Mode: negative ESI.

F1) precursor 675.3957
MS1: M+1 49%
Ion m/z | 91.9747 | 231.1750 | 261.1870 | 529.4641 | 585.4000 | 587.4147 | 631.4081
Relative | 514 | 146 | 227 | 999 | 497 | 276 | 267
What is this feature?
Candidate ion formulas, none certain: C38H61O6P2- 0.21. Losses from the precursor: CO2 to 631.4081. Elutes at 14.5 min. Collision energy 27.5.

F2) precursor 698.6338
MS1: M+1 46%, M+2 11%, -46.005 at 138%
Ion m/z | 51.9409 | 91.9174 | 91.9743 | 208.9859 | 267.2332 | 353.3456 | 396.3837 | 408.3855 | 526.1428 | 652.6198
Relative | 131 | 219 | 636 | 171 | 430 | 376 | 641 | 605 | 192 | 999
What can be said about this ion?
Composition C42H84NO6-; not identified further. Elutes at 16.7 min. Collision energy 27.5.
Fragment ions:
- 267.2332: C17H31O2-
- 353.3456: C23H45O2-
- 396.3837: C25H50NO2-
- 408.3855: C26H50NO2-

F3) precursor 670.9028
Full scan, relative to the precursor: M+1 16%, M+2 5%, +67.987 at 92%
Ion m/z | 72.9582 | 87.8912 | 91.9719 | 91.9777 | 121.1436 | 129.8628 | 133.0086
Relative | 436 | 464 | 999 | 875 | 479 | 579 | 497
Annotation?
Likely inorganic or metal-containing ion. Elutes at 21.7 min. Collision energy 27.5.

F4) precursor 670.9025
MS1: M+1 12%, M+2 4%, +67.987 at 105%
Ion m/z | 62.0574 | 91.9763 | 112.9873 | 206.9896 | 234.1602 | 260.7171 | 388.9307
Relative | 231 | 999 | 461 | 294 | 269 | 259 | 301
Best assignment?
Likely inorganic or metal-containing ion. Elutes at 27.9 min. Collision energy 27.5.

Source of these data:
Instrument: Thermo Q Exactive Orbitrap
Run type: pooled QC
Run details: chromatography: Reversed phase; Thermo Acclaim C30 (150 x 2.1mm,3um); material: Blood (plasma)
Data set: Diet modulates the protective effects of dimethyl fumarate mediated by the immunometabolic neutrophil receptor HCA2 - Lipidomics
